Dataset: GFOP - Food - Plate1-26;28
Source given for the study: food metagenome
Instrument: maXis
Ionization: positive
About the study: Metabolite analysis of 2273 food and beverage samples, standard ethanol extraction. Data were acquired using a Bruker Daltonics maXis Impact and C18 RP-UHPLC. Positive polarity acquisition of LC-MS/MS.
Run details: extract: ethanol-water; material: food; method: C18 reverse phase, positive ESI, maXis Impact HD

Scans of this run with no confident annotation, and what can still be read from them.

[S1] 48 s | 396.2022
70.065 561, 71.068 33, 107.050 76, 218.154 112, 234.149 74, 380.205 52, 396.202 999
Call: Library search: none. Candidate ion formulas, none certain: C20H30NO7+ (score 0.78, explains 78%). Under C20H30NO7+: main product ions: 234.149 C14H20NO2+, 218.154 C14H20NO+. Losses from the precursor: C6H10O5 to 234.149.

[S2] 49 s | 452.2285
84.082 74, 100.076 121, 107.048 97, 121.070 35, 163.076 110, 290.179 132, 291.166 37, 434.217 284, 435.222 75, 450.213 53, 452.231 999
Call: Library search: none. No formula scored well. Losses from the precursor: H2O to 434.217. By mass alone: 100.076 C5H10NO+.

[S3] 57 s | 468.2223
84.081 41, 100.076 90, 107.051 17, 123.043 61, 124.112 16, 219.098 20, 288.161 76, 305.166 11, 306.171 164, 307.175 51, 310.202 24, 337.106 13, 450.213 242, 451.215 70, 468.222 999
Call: Best ion formula, uncertain: C23H34NO9+. (p = 0.71).
Assigned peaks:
  84.081 = C5H10N+
  100.076 = C5H10NO+
  124.112 = C8H14N+
  306.171 = C17H24NO4+
  310.202 = C17H28NO4+
  337.106 = C20H17O5+
  450.213 = C23H32NO8+ (loss of H2O)
  468.222 = C23H34NO9+ (precursor)

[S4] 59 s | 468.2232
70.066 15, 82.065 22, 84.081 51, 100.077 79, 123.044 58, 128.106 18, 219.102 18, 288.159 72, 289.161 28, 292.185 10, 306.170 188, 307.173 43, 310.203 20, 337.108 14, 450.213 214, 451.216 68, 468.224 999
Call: Best ion formula, uncertain: C23H34NO9+. (p = 0.71).
Assigned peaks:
  70.066 = C4H8N+
  82.065 = C5H8N+
  84.081 = C5H10N+
  123.044 = C7H7O2+
  128.106 = C7H14NO+
  219.102 = C13H15O3+
  288.159 = C17H22NO3+
  306.170 = C17H24NO4+
  337.108 = C20H17O5+
  450.213 = C23H32NO8+ (loss of H2O)
  468.224 = C23H34NO9+ (precursor)

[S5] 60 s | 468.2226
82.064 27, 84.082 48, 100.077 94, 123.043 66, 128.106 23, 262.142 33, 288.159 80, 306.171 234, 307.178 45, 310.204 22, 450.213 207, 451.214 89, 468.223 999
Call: Best ion formula, uncertain: C23H34NO9+. (p = 0.71).
Assigned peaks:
  82.064 = C5H8N+
  100.077 = C5H10NO+
  123.043 = C7H7O2+
  128.106 = C7H14NO+
  262.142 = C15H20NO3+
  288.159 = C17H22NO3+
  306.171 = C17H24NO4+
  307.178 = C17H25NO4+•
  450.213 = C23H32NO8+ (loss of H2O)
  468.223 = C23H34NO9+ (precursor)

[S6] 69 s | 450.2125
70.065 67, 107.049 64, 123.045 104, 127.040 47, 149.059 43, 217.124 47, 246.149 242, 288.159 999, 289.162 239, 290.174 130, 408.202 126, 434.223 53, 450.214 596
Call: Likely formula C23H31NO8 ([M+H]+, ion C23H32NO8+). (p = 0.83).
Assigned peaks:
  70.065 = C4H8N+
  107.049 = C7H7O+
  123.045 = C7H7O2+
  149.059 = C9H9O2+
  246.149 = C15H20NO2+
  288.159 = C17H22NO3+
  290.174 = C17H24NO3+
  408.202 = C21H30NO7+ (loss of C2H2O)
  450.214 = C23H32NO8+ (precursor)

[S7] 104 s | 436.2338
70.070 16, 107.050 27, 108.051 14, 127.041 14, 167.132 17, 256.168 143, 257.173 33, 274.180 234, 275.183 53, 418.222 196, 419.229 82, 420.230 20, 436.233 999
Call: Likely formula C23H33NO7 ([M+H]+, ion C23H34NO7+). (p = 0.89).
Assigned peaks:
  107.050 = C7H7O+
  274.180 = C17H24NO2+
  418.222 = C23H32NO6+ (loss of H2O)
  419.229 = C23H33NO6+•
  436.233 = C23H34NO7+ (precursor)

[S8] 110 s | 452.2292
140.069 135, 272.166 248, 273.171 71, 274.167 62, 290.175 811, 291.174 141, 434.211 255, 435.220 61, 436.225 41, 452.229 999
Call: Likely formula C23H33NO8 ([M+H]+, ion C23H34NO8+). (p = 0.76).
Assigned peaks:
  272.166 = C17H22NO2+
  290.175 = C17H24NO3+
  291.174 = C21H23O+
  452.229 = C23H34NO8+ (precursor)

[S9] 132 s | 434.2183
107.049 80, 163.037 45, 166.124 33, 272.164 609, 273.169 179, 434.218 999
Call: Likely formula C23H31NO7 ([M+H]+, ion C23H32NO7+). (p = 0.89).
Assigned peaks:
  107.049 = C7H7O+
  272.164 = C17H22NO2+
  434.218 = C23H32NO7+ (precursor)

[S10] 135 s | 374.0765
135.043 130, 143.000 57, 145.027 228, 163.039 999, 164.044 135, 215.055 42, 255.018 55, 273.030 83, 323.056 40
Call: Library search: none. Candidate ion formulas, none certain: C16H18NNaO6P+ (score 0.14, explains 90%).

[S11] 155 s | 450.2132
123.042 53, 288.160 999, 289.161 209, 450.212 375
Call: Likely formula C23H31NO8 ([M+H]+, ion C23H32NO8+). (p = 0.74).
Assigned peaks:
  288.160 = C17H22NO3+
  450.212 = C23H32NO8+ (precursor)

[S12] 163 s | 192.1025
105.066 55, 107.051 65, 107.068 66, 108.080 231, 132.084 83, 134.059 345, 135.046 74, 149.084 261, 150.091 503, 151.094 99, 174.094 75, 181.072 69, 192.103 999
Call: Composition C11H14NO2+; not identified further. This scan alone may not settle the call. (p = 0.97).
Assigned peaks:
  134.059 = C8H8NO+ (loss of C3H6O)
  149.084 = C9H11NO+•
  150.091 = C9H12NO+ (loss of C2H2O)
  192.103 = C11H14NO2+ (precursor)

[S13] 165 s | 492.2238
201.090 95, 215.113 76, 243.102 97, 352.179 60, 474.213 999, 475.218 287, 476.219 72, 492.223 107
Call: Best ion formula, uncertain: C22H38NO9S+. This scan alone may not settle the call. (p = 0.59).
Assigned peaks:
  201.090 = C13H13O2+
  243.102 = C15H15O3+
  352.179 = C15H30NO6S+
  474.213 = C22H36NO8S+ (loss of H2O)
  492.223 = C22H38NO9S+ (precursor)

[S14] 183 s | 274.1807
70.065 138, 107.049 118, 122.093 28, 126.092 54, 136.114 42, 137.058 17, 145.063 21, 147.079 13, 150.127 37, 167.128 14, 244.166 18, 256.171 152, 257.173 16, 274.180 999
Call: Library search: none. No formula scored well. By mass alone: 167.128 C8H15N4+, 150.127 C10H16N+, 126.092 C7H12NO+, 70.065 C4H8N+. Often a marker: 70.065 (proline immonium); isomers are possible.

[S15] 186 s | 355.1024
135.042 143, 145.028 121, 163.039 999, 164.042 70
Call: [M+H]+ of C16H18O9, probably Chlorogenic Acid, O=C(C=Cc1ccc(O)c(O)c1)OC1CC(O)(C(=O)O)CC(O)C1O. (p = 0.73).
Assigned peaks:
  145.028 = C9H5O2+
  163.039 = C9H7O3+ caffeoyl acylium
Possible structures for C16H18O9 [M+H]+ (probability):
  Chlorogenic Acid, O=C(C=Cc1ccc(O)c(O)c1)OC1CC(O)(C(=O)O)CC(O)C1O (73%)
  Cryptochlorogenic acid, O=C(C=Cc1ccc(O)c(O)c1)OC1C(O)CC(O)(C(=O)O)CC1O (4%)
  other (23%)

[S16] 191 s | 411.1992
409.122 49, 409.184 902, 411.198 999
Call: Best ion formula, uncertain: C19H32NaO8+. This scan alone may not settle the call.

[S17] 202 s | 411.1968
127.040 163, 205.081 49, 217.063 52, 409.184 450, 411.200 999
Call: Best ion formula, uncertain: C19H32NaO8+. This scan alone may not settle the call.

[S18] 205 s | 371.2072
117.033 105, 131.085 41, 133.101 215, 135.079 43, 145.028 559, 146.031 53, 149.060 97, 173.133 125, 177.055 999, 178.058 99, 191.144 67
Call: Likely formula C19H30O7 ([M+H]+, ion C19H31O7+). Class: Prenol lipids. This scan alone may not settle the call. (p = 0.79).
Assigned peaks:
  117.033 = C8H5O+
  131.085 = C10H11+
  133.101 = C10H13+
  145.028 = C9H5O2+
  149.060 = C9H9O2+
  173.133 = C13H17+
  177.055 = C10H9O3+
  191.144 = C13H19O+

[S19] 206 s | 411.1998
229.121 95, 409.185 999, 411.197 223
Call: Best ion formula, uncertain: C19H32NaO8+.

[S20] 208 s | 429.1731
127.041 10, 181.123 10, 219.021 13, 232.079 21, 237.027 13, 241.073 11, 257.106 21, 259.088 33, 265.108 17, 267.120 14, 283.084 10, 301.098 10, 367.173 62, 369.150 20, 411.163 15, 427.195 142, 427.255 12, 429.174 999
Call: Best ion formula, uncertain: C18H30NaO10+. This scan alone may not settle the call.

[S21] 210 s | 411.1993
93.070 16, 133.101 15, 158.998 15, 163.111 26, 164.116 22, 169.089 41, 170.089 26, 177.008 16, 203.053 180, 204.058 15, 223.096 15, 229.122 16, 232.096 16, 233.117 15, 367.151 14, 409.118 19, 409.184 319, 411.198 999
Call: Composition C19H32NaO8+; not identified further. This scan alone may not settle the call.

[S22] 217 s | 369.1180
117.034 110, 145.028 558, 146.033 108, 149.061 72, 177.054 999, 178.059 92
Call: [M+H]+ of C17H20O9; best candidate, uncertain: 3-O-Feruloylquinic acid, COc1cc(C=CC(=O)OC2CC(O)(C(=O)O)CC(O)C2O)ccc1O. (p = 0.53).
Assigned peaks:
  117.034 = C8H5O+
  145.028 = C9H5O2+
  177.054 = C10H9O3+
Possible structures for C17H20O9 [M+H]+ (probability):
  3-O-Feruloylquinic acid, COc1cc(C=CC(=O)OC2CC(O)(C(=O)O)CC(O)C2O)ccc1O (53%)
  COc1ccc(C=CC(=O)OC2CC(O)(C(=O)O)CC(O)C2O)cc1O (8%)
  4-Feruloylquinic acid, COc1cc(C=CC(=O)OC2C(O)CC(O)(C(=O)O)CC2O)ccc1O (4%)
  other (35%)

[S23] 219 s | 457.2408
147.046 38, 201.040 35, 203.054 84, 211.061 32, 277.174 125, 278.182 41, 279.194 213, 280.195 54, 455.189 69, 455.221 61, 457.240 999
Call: Composition C21H38NaO9+; not identified further. This scan alone may not settle the call.

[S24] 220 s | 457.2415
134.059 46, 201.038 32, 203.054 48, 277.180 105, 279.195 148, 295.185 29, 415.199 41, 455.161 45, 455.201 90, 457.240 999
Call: Composition C21H38NaO9+; not identified further. This scan alone may not settle the call.

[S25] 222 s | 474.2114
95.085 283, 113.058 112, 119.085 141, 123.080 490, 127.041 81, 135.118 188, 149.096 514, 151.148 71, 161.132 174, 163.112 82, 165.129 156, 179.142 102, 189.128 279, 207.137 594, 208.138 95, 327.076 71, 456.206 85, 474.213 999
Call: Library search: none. No formula scored well. By mass alone: 163.112 C11H15O+, 161.132 C12H17+, 151.148 C11H19+, 135.118 C10H15+, 119.085 C9H11+, 95.085 C7H11+.
